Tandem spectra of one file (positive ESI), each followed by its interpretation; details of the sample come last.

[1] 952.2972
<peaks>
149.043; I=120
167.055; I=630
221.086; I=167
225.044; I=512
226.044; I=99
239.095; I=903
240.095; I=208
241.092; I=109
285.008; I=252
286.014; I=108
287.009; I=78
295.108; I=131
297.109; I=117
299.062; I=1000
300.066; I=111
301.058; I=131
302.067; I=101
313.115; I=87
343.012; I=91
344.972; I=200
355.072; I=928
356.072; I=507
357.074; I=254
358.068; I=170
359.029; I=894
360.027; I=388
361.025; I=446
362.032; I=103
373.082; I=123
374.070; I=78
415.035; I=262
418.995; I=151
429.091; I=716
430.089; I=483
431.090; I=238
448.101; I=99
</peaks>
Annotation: Likely siloxane background ion. Confidence 0.95. It comes off at 10.3 min.

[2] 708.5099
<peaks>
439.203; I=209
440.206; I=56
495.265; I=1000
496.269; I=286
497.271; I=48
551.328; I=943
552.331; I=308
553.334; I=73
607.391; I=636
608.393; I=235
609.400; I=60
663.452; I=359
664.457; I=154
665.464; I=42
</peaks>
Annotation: Ranked ion formulas (unconfirmed): C37H76NO7P2+ 0.21. Losses from the precursor: C2H7N to 663.452. It comes off at 10.3 min.

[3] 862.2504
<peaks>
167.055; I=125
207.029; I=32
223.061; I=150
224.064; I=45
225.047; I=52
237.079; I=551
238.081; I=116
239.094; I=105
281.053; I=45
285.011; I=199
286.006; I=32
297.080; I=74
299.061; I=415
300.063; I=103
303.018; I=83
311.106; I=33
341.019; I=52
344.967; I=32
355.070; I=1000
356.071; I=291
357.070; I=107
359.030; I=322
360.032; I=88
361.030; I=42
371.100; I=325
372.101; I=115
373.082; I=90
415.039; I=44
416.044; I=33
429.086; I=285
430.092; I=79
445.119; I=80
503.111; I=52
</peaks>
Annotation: Likely siloxane background ion. Confidence 0.95. It comes off at 10.3 min.

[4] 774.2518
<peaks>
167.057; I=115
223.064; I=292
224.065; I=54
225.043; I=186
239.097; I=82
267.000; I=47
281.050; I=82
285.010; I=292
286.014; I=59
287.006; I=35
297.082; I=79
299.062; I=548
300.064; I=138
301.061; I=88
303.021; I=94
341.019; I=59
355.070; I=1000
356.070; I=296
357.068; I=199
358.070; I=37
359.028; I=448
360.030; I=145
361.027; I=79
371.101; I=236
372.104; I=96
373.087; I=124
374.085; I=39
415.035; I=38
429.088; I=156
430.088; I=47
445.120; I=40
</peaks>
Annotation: Likely siloxane background ion. Confidence 0.95. It comes off at 10.3 min.

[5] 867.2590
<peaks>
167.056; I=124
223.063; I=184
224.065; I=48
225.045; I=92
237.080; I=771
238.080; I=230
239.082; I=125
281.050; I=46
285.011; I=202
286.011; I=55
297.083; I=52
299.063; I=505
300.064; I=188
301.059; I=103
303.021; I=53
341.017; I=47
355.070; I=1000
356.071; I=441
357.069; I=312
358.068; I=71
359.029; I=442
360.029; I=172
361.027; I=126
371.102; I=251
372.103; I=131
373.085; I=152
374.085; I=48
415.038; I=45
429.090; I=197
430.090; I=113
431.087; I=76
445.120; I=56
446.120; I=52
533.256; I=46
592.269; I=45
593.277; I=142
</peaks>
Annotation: Likely siloxane background ion. Confidence 0.95. It comes off at 10.3 min.

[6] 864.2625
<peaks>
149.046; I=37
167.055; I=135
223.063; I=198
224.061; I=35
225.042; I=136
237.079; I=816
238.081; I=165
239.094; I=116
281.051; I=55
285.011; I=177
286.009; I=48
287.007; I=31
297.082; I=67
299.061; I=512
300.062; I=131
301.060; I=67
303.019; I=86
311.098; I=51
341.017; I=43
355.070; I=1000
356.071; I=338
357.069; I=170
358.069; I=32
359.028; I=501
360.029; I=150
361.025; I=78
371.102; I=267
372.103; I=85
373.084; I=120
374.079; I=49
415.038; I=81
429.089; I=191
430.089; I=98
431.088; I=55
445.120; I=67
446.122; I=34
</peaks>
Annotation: Likely siloxane background ion. Confidence 0.95. It comes off at 10.4 min.

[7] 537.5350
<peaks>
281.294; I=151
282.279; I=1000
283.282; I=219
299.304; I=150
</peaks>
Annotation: [M+H]+ of C34H68N2O2; a weak lead is N-[2-(hexadecanoylamino)ethyl]hexadecanamide, CCCCCCCCCCCCCCCC(=O)NCCNC(=O)CCCCCCCCCCCCCCC or something close to it. Likely class: Fatty Acyls. Confidence 0.68. It comes off at 10.4 min.
Candidates for C34H68N2O2 [M+H]+, with the chance of each: 0.68 N-[2-(hexadecanoylamino)ethyl]hexadecanamide, CCCCCCCCCCCCCCCC(=O)NCCNC(=O)CCCCCCCCCCCCCCC; 0.32 none of these
Peaks: 299.304: C18H39N2O+; 282.279: C18H36NO+; 281.294: C18H37N2+

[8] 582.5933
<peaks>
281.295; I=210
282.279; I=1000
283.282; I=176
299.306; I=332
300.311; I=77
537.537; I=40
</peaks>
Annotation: C36H76N3O2+; most likely C36H72N2O2 as [M+NH4]+. No structure assigned. Confidence 0.70. It comes off at 10.4 min.
Candidates for C36H72N2O2 [M+NH4]+, with the chance of each: 0.48 N-[2-(hexadecanoylamino)ethyl]octadecanamide, CCCCCCCCCCCCCCCCCC(=O)NCCNC(=O)CCCCCCCCCCCCCCC; 0.52 none of these
Peaks: 537.537: C34H69N2O2+ (C2H7N lost); 299.306: C18H39N2O+; 282.279: C18H36NO+; 281.295: C18H37N2+

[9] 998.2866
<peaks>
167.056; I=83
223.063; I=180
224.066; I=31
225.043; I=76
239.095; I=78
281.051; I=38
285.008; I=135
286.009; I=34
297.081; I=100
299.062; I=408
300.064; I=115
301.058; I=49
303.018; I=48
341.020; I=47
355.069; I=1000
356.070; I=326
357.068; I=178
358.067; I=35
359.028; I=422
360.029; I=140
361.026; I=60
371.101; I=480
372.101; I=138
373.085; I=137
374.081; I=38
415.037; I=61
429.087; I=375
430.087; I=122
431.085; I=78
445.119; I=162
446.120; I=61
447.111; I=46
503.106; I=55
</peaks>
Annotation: Likely siloxane background ion. Confidence 0.95. It comes off at 10.4 min.

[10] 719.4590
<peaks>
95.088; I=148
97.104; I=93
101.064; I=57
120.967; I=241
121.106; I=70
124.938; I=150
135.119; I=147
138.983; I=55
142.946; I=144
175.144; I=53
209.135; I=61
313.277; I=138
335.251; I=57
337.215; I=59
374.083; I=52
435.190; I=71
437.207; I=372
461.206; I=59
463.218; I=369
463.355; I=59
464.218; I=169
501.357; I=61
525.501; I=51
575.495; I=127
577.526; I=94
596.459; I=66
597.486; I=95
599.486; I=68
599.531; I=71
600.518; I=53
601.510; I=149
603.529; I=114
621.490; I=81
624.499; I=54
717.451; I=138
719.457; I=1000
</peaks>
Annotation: Tentative composition C36H68N2O10P+. It comes off at 10.7 min.

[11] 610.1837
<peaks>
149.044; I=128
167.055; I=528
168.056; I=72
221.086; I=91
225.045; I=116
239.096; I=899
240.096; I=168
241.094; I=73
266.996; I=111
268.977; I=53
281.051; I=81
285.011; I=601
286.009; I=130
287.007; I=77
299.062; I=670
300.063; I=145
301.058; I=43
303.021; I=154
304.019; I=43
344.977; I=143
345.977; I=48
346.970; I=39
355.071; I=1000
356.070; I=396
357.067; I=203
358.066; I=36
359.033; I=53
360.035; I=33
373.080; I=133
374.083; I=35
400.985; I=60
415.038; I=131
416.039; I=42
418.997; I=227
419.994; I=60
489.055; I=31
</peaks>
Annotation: Likely siloxane background ion. Confidence 0.95. It comes off at 10.7 min.

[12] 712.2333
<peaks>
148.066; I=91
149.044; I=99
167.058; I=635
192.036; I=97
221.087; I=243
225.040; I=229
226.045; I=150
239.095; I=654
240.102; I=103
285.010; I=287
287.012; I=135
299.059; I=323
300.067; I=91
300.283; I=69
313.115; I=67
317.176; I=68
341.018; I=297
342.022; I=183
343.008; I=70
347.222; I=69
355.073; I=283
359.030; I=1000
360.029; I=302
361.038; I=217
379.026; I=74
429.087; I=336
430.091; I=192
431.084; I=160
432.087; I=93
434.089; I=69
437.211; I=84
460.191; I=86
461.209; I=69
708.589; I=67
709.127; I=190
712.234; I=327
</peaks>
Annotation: Likely siloxane background ion. This scan alone may not settle the call. Confidence 0.93. It comes off at 10.7 min.

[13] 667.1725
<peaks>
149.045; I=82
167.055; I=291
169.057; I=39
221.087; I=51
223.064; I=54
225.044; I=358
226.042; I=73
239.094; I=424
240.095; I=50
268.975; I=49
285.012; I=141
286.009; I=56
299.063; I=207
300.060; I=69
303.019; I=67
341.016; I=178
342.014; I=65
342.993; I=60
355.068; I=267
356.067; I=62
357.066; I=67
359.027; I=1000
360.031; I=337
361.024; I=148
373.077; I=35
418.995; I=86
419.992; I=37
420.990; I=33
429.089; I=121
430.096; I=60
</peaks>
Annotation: Likely siloxane background ion. Confidence 0.95. It comes off at 10.7 min.

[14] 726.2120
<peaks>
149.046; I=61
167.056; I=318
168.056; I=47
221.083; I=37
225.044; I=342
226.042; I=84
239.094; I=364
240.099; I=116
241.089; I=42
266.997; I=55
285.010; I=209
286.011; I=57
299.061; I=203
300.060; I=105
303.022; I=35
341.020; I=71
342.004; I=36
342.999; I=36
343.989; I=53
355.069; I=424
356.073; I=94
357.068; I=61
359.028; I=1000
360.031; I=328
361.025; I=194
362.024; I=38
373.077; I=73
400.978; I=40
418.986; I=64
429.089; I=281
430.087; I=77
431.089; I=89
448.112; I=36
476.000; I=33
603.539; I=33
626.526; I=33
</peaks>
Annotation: Likely siloxane background ion. Confidence 0.95. It comes off at 10.8 min.

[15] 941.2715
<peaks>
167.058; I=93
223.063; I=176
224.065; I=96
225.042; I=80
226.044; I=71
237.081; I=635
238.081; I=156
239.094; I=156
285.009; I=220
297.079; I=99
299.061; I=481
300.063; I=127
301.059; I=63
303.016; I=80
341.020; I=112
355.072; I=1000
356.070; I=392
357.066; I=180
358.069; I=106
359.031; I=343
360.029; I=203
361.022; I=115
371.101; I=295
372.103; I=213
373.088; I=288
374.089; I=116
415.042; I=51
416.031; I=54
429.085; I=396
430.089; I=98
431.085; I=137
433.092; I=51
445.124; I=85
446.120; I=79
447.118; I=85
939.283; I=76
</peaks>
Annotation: Likely siloxane background ion. Confidence 0.95. It comes off at 11.0 min.

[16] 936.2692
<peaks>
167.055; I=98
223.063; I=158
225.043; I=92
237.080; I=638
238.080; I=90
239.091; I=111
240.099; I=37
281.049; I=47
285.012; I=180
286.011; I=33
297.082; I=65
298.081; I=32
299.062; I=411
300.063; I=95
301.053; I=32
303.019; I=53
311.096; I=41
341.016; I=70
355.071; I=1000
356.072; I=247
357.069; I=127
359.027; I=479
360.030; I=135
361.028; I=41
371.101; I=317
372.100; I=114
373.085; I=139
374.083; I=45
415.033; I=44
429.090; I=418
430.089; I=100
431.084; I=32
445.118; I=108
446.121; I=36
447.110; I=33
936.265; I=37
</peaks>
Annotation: Likely siloxane background ion. Confidence 0.95. It comes off at 11.0 min.

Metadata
Acquired on: maXis
Method: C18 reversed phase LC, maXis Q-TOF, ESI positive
Run type: blank
Study: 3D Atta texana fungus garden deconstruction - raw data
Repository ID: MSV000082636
